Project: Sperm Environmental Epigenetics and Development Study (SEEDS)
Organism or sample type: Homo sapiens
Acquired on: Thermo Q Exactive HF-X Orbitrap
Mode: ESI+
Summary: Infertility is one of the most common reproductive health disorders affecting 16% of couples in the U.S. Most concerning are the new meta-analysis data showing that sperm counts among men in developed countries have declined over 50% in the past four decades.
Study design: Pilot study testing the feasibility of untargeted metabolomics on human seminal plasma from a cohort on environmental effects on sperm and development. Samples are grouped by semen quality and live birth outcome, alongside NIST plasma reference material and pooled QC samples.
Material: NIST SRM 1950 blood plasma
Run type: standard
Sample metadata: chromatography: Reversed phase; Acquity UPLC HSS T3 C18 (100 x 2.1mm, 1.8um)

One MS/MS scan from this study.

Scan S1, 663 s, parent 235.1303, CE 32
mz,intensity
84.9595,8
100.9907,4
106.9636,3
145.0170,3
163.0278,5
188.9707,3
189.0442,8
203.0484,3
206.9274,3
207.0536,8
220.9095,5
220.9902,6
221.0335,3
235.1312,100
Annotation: The ion is C12H20NaO3+. This ion alone may not settle the call. The spectrum may be mixed.
